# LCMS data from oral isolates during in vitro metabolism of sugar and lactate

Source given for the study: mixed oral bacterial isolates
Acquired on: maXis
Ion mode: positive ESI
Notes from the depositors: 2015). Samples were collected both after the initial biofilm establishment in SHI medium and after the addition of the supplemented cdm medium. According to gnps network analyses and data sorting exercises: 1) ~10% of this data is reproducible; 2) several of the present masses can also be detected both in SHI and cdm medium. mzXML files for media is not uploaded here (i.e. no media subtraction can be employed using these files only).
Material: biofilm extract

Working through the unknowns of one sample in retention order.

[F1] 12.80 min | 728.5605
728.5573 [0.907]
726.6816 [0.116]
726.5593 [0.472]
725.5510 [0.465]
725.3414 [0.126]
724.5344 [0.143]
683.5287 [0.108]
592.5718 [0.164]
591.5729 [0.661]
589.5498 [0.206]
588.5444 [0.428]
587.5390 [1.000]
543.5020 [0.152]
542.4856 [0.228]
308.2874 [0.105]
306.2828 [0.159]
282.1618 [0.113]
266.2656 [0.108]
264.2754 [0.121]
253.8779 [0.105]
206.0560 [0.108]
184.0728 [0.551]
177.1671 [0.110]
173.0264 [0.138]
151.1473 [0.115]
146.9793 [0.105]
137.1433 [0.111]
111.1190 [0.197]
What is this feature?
Tentative composition C41H79NO7P+.
Peaks:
- 728.5573 = C41H79NO7P+ precursor
- 683.5287 = C40H76O6P+ (CH3NO lost)
- 591.5729 = C39H75O3+
- 587.5390 = C39H71O3+
- 206.0560 = C7H13NO4P+
- 184.0728 = C5H15NO4P+
- 151.1473 = C11H19+

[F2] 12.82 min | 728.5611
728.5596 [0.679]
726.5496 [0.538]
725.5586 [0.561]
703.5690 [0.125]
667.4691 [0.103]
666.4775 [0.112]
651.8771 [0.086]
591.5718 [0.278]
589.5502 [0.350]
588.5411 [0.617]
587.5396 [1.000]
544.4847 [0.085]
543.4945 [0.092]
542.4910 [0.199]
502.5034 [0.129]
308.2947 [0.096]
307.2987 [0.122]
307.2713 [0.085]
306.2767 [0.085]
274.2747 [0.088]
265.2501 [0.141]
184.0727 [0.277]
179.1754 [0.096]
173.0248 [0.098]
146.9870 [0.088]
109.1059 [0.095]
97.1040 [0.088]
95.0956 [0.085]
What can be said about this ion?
Tentative composition C41H79NO7P+. Class: Glycerophospholipids.
Peaks:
- 728.5596 = C41H79NO7P+ precursor
- 666.4775 = C38H69NO6P+ (C3H10O lost)
- 591.5718 = C39H75O3+
- 588.5411 = C35H75NO3P+
- 587.5396 = C39H71O3+
- 542.4910 = C36H64NO2+
- 308.2947 = C20H38NO+
- 307.2987 = C21H39O+
- 306.2767 = C20H36NO+
- 274.2747 = C16H36NO2+
- 265.2501 = C18H33O+
- 184.0727 = C5H15NO4P+

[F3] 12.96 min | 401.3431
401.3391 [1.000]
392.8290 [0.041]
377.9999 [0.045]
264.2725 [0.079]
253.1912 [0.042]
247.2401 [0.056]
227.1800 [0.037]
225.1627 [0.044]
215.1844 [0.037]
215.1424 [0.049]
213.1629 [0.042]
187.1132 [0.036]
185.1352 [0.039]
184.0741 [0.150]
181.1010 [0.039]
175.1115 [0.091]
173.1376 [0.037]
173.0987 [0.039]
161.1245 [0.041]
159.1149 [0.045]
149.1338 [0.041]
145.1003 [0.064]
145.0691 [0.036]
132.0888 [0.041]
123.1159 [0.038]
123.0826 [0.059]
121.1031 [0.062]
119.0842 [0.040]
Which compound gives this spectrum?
Low-mass fragments fit 149.1338 C11H17+.

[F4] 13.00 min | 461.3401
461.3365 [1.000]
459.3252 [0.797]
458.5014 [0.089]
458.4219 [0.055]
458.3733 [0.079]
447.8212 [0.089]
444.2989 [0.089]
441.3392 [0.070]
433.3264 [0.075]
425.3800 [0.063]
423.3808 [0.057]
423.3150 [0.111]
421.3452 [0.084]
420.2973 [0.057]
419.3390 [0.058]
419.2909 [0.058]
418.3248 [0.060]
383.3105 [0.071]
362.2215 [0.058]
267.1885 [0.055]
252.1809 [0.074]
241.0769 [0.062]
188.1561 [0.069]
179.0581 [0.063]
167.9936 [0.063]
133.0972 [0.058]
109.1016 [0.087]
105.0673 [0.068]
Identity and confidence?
Low-mass fragments fit 109.1016 C8H13+. Tentative formulas, best first: C27H45N2O4+, score 0.16.

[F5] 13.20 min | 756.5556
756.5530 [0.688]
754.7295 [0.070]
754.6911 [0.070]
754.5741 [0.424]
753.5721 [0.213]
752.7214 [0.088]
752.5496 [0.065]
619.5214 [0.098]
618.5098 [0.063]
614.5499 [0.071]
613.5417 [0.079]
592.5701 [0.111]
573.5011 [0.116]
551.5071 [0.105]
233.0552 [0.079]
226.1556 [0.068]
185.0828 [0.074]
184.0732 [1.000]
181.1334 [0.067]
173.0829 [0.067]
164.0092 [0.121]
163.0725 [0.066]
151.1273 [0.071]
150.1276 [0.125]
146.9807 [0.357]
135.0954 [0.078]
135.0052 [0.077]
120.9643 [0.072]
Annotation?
Probably PC 34:3, C42H78NO8P, as [M+H]+.
Peaks:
- 756.5530 = C42H79NO8P+ precursor
- 618.5098 = C38H68NO5+
- 614.5499 = C40H72NO3+
- 551.5071 = C35H67O4+
- 233.0552 = C9H14O5P+
- 226.1556 = C9H25NO3P+
- 164.0092 = C4H7NO4P+
- 150.1276 = C10H16N+

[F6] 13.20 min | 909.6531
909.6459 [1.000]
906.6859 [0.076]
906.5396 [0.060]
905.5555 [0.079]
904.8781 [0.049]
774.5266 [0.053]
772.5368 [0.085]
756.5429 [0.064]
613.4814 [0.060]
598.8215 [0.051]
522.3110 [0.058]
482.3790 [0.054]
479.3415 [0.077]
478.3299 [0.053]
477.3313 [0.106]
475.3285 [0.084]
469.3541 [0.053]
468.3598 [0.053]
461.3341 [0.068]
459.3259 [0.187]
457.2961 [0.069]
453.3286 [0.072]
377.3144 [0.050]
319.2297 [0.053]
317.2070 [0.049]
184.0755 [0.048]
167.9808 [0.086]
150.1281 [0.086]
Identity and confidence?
Low-mass fragments fit 150.1281 C10H16N+.

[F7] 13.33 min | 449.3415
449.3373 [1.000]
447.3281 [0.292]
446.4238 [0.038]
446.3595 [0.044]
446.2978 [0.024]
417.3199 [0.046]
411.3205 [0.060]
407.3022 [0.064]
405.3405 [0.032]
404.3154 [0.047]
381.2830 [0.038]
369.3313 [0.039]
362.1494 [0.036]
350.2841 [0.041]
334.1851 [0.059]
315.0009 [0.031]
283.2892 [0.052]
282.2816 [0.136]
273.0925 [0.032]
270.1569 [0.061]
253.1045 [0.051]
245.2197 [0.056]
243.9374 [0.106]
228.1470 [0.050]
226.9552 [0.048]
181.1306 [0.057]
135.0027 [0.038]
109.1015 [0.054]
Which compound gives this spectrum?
Precursor loses CH3NO to 404.3154. Low-mass fragments fit 109.1015 C8H13+.

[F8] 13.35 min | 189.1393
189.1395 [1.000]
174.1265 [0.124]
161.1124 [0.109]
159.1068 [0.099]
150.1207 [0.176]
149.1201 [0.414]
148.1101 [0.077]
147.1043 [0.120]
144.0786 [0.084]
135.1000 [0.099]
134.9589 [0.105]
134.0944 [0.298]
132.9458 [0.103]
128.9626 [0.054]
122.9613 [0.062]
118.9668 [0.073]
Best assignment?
Ion formula C12H17N2+; adduct and structure open.
